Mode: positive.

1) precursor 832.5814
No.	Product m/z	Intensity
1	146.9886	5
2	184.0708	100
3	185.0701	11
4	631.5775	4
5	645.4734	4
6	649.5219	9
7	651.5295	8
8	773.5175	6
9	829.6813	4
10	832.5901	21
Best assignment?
Ion formula probably C48H83NO8P+. (p = 0.75). tR 516 s.

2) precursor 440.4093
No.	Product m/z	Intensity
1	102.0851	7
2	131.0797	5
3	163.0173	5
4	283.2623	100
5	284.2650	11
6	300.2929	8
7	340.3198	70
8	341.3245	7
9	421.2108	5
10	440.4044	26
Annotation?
Ion formula probably C27H54NO3+. This scan alone may not settle the call. (p = 0.70). tR 481 s.

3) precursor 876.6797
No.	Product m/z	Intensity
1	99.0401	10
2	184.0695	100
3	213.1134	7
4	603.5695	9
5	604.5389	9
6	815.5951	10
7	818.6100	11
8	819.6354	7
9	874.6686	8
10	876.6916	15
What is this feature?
Fragments: 818.6100 C48H85NO7P+, 603.5695 C40H75O3+. Ion formula probably C52H95NO7P+. tR 519 s.

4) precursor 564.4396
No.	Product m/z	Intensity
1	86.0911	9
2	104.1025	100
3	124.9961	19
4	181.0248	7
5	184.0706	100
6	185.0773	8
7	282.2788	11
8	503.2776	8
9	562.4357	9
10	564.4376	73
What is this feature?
Composition C30H63NO6P+; not identified further. This scan alone may not settle the call. Some main peaks are unassigned, so the spectrum may be mixed. tR 505 s.

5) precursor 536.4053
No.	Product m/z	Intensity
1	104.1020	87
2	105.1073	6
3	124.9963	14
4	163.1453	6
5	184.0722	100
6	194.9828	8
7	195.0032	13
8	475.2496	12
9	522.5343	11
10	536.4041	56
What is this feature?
Composition C28H59NO6P+; not identified further. This scan alone may not settle the call. tR 458 s.

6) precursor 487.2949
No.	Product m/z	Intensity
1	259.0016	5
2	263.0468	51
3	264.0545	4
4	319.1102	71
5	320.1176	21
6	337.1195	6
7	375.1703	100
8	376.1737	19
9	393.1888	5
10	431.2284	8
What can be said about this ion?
Fragment formulas: 375.1703 C21H28O4P+, 319.1102 C17H20O4P+. [M+H]+ of C29H43O4P; best candidate, uncertain: CC(C)(C)c1cc2c(c(C(C)(C)C)c1)OP(=O)(O)Oc1c(cc(C(C)(C)C)cc1C(C)(C)C)C2. (p = 0.56). tR 487 s.
Chance of each structure for C29H43O4P [M+H]+: CC(C)(C)c1cc2c(c(C(C)(C)C)c1)OP(=O)(O)Oc1c(cc(C(C)(C)C)cc1C(C)(C)C)C2: 56%; none of these: 44%

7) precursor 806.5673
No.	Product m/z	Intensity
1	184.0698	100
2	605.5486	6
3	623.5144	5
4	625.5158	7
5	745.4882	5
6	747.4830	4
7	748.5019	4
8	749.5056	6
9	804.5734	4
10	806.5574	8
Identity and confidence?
Composition C46H81NO8P+; not identified further. tR 512 s.

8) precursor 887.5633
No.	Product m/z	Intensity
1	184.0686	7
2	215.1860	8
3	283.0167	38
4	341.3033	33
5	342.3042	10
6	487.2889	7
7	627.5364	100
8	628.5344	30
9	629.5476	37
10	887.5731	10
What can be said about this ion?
Likely the lipid PI 38:4 (C47H83O13P, [M+H]+). This scan alone may not settle the call. (p = 0.77). tR 492 s.

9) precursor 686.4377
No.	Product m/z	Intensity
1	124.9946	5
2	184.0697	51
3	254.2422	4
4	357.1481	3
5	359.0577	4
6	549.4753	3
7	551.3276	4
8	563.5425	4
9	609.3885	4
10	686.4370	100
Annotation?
Ion formula probably C36H65NO9P+. tR 516 s.

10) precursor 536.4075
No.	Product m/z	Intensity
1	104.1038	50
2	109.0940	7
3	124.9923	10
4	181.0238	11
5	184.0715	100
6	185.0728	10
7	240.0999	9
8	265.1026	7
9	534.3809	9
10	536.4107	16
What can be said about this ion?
Fragments: 184.0715 C5H15NO4P+, 181.0238 C5H10O5P+. Likely formula C28H58NO6P ([M+H]+, ion C28H59NO6P+). (p = 0.84). tR 463 s.

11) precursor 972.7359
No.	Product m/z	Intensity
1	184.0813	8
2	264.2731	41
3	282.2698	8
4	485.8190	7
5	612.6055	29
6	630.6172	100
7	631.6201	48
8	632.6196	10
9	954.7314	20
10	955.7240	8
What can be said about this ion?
Peaks explained: 630.6172 C42H80NO2+, 612.6055 C42H78NO+, 184.0813 C5H14NO6+. Likely the lipid Hex2Cer 42:2;O2 (C54H101NO13, [M+H]+). (p = 0.87). tR 456 s.

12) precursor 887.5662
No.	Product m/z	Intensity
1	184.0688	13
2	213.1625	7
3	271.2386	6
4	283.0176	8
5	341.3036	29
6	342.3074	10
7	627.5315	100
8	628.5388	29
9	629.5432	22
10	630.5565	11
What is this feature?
Fragments: 627.5315 C41H71O4+, 341.3036 C21H41O3+, 213.1625 C16H21+. A weak lead: PI 38:4, C47H83O13P, [M+H]+. (p = 0.51). tR 462 s.

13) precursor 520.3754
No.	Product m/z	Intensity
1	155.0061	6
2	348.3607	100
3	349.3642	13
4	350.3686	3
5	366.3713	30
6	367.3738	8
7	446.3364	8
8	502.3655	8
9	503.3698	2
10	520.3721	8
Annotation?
Assigned ions: 502.3655 C27H53NO5P+, 446.3364 C24H49NO4P+, 366.3713 C24H48NO+, 348.3607 C24H46N+. Likely the lipid LPE O-22:2 (C27H54NO6P, [M+H]+). (p = 0.88). tR 503 s.

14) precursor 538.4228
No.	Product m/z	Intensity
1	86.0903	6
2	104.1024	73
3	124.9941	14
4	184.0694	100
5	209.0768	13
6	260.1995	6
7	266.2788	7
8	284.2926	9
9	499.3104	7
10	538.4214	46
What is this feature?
Assigned ions: 284.2926 C18H38NO+, 260.1995 C17H26NO+. Ion formula probably C28H61NO6P+. Some main peaks are unassigned, so the spectrum may be mixed. tR 502 s.

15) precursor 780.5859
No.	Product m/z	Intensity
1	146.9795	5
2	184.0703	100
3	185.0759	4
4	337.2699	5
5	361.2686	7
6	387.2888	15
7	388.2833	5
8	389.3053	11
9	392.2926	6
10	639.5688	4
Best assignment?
Ion formula probably C45H83NO7P+. tR 503 s.

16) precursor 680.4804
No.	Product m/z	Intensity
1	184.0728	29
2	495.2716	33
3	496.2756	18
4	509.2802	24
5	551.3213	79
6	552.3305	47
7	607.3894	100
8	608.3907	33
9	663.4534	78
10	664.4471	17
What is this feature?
Neutral losses: NH3 to 663.4534. Ion formula probably C42H67NO4P+. (p = 0.58). tR 490 s.

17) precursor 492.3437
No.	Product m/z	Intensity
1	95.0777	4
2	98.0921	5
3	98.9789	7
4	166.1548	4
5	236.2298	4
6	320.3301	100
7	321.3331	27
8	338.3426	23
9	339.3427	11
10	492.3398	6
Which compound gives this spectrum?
Assigned ions: 338.3426 C22H44NO+, 320.3301 C22H42N+. Likely the lipid LPE O-20:2 (C25H50NO6P, [M+H]+). (p = 0.84). tR 458 s.

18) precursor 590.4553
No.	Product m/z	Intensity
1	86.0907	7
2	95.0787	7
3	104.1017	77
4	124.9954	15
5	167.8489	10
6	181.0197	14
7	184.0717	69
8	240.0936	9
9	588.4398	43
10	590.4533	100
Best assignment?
Composition C32H65NO6P+; not identified further. This scan alone may not settle the call. tR 517 s.

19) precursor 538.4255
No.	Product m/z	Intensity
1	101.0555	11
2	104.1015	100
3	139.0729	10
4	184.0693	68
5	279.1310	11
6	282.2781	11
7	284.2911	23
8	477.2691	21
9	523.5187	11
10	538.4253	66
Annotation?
Composition C28H61NO6P+; not identified further. This scan alone may not settle the call. Some main peaks are unassigned, so the spectrum may be mixed. tR 500 s.

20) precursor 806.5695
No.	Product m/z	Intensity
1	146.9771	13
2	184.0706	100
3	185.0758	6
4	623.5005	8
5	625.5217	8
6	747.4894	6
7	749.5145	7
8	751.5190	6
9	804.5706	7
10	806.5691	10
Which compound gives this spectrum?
Assigned ions: 751.5190 C43H76O8P+, 749.5145 C43H74O8P+, 747.4894 C43H72O8P+, 625.5217 C41H69O4+. Composition C46H81NO8P+; not identified further. tR 511 s.

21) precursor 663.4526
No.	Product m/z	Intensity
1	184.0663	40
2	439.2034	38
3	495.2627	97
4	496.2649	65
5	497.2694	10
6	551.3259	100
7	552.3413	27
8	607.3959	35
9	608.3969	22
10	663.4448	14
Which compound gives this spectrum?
Fragments: 551.3259 C34H48O4P+, 495.2627 C30H40O4P+. Likely Tris(2,4-di-tert-butylphenyl)phosphate, CC(C)(C)c1ccc(OP(=O)(Oc2ccc(C(C)(C)C)cc2C(C)(C)C)Oc2ccc(C(C)(C)C)cc2C(C)(C)C)c(C(C)(C)C)c1 or a close isomer (C42H63O4P, [M+H]+). (p = 0.72). tR 529 s.
Chance of each structure for C42H63O4P [M+H]+: Tris(2,4-di-tert-butylphenyl)phosphate, CC(C)(C)c1ccc(OP(=O)(Oc2ccc(C(C)(C)C)cc2C(C)(C)C)Oc2ccc(C(C)(C)C)cc2C(C)(C)C)c(C(C)(C)C)c1: 40%; none of these: 60%

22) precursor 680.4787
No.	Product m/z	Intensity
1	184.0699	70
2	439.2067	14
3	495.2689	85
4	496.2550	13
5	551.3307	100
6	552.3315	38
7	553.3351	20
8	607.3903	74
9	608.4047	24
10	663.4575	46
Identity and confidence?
Fragment formulas: 663.4575 C42H64O4P+, 607.3903 C38H56O4P+, 551.3307 C34H48O4P+, 495.2689 C30H40O4P+. [M+NH4]+ of C42H63O4P; best candidate, uncertain: Tris(2,4-di-tert-butylphenyl)phosphate, CC(C)(C)c1ccc(OP(=O)(Oc2ccc(C(C)(C)C)cc2C(C)(C)C)Oc2ccc(C(C)(C)C)cc2C(C)(C)C)c(C(C)(C)C)c1. (p = 0.57). tR 482 s.
Chance of each structure for C42H63O4P [M+NH4]+: Tris(2,4-di-tert-butylphenyl)phosphate, CC(C)(C)c1ccc(OP(=O)(Oc2ccc(C(C)(C)C)cc2C(C)(C)C)Oc2ccc(C(C)(C)C)cc2C(C)(C)C)c(C(C)(C)C)c1: 57%; tris(3,5-ditert-butylphenyl) phosphate, CC(C)(C)c1cc(OP(=O)(Oc2cc(C(C)(C)C)cc(C(C)(C)C)c2)Oc2cc(C(C)(C)C)cc(C(C)(C)C)c2)cc(C(C)(C)C)c1: 5%; none of these: 38%

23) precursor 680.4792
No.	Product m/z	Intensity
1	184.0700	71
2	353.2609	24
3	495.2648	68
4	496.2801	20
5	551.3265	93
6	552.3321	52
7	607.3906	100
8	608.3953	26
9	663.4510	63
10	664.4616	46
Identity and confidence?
Neutral losses: NH3 to 663.4510. Main product ions: 607.3906 C38H56O4P+, 551.3265 C34H48O4P+. [M+NH4]+ of C42H63O4P; best candidate, uncertain: Tris(2,4-di-tert-butylphenyl)phosphate, CC(C)(C)c1ccc(OP(=O)(Oc2ccc(C(C)(C)C)cc2C(C)(C)C)Oc2ccc(C(C)(C)C)cc2C(C)(C)C)c(C(C)(C)C)c1. (p = 0.58). tR 495 s.
Chance of each structure for C42H63O4P [M+NH4]+: Tris(2,4-di-tert-butylphenyl)phosphate, CC(C)(C)c1ccc(OP(=O)(Oc2ccc(C(C)(C)C)cc2C(C)(C)C)Oc2ccc(C(C)(C)C)cc2C(C)(C)C)c(C(C)(C)C)c1: 58%; tris(3,5-ditert-butylphenyl) phosphate, CC(C)(C)c1cc(OP(=O)(Oc2cc(C(C)(C)C)cc(C(C)(C)C)c2)Oc2cc(C(C)(C)C)cc(C(C)(C)C)c2)cc(C(C)(C)C)c1: 5%; none of these: 37%

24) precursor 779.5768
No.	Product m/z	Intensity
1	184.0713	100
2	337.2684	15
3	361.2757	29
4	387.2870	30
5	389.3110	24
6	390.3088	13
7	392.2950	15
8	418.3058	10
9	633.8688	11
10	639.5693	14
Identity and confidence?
Ion formula probably C45H81NO7P+. tR 484 s.

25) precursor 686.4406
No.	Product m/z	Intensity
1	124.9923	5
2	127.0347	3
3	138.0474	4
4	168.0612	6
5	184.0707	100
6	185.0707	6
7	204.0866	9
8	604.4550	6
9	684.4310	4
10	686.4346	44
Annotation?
Ion formula probably C36H65NO9P+. This scan alone may not settle the call. tR 496 s.

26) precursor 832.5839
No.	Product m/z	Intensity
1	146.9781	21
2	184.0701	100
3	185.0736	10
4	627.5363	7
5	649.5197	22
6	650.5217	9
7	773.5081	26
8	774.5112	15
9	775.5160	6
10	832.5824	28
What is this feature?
Neutral losses: C3H9N to 773.5081. Ion formula probably C46H84NNaO8P+. (p = 0.61). tR 535 s.

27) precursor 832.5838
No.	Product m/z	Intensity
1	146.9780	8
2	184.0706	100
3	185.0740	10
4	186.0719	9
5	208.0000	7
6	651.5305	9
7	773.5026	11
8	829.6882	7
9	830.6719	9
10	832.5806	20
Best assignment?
Fragments: 773.5026 C45H74O8P+, 208.0000 C5H7NO6P+. Ion formula probably C48H83NO8P+. tR 518 s.

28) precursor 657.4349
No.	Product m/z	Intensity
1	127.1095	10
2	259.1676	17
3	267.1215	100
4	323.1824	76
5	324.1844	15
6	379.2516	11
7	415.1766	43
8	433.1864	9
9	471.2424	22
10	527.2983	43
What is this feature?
Peaks explained: 527.2983 C31H43O7+, 415.1766 C23H27O7+, 323.1824 C18H27O5+, 267.1215 C14H19O5+. [M+H]+ of C39H60O8; best candidate, uncertain: CC(C)(C)c1cc(CCC(=O)OCC(CO)(CO)COC(=O)CCc2cc(C(C)(C)C)c(O)c(C(C)(C)C)c2)cc(C(C)(C)C)c1O. (p = 0.61). tR 511 s.
Chance of each structure for C39H60O8 [M+H]+: CC(C)(C)c1cc(CCC(=O)OCC(CO)(CO)COC(=O)CCc2cc(C(C)(C)C)c(O)c(C(C)(C)C)c2)cc(C(C)(C)C)c1O: 61%; CC(C)(C)c1cc(CCC(=O)OCC(C)(COC(=O)CCc2cc(C(C)(C)C)c(O)c(C(C)(C)C)c2)C(O)O)cc(C(C)(C)C)c1O: 7%; none of these: 32%

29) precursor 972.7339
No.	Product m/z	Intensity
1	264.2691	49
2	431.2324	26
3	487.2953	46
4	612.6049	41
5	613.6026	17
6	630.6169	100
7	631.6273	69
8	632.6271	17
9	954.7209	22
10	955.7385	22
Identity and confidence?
Neutral losses: H2O to 954.7209. Main product ions: 630.6169 C42H80NO2+, 612.6049 C42H78NO+, 487.2953 C36H39O+, 264.2691 C18H34N+. Likely formula C54H101NO13 ([M+H]+, ion C54H102NO13+). (p = 0.96). tR 490 s.

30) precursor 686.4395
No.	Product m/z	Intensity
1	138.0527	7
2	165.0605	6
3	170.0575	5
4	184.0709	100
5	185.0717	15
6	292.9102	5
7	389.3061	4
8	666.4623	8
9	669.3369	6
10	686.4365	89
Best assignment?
Peaks explained: 389.3061 C25H41O3+, 170.0575 C4H13NO4P+. A weak lead: PS 30:2, C36H66NO10P, [M+H-H2O]+. (p = 0.58). tR 515 s.

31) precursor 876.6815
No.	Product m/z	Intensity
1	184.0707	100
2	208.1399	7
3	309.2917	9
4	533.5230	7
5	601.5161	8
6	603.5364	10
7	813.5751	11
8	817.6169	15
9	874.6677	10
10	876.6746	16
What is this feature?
Peaks explained: 603.5364 C39H71O4+, 601.5161 C39H69O4+. Ion formula probably C52H95NO7P+. tR 521 s.

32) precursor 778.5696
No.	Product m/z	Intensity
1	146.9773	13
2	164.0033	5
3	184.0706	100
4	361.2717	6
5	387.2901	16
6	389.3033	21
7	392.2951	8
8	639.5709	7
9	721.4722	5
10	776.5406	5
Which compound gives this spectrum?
Composition C45H81NO7P+; not identified further. This scan alone may not settle the call. tR 532 s.

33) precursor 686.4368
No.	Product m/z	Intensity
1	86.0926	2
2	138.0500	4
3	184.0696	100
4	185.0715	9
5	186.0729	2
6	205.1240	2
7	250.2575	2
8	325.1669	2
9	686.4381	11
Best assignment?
Ion formula probably C36H65NO9P+. This scan alone may not settle the call. tR 483 s.

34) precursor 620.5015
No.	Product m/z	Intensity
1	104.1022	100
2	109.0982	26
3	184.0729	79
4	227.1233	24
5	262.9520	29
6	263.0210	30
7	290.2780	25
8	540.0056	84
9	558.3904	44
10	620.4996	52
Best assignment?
Ion formula probably C34H71NO6P+. Some main peaks are unassigned, so the spectrum may be mixed. tR 522 s.

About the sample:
Organism or sample type: Homo sapiens
Mass spectrometer: maXis
Material: sputum
Clinical group: cystic fibrosis
Method: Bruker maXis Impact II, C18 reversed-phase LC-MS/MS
Extract: ethyl acetate and methanol
Study: Longitudinal CF Sputum Samples
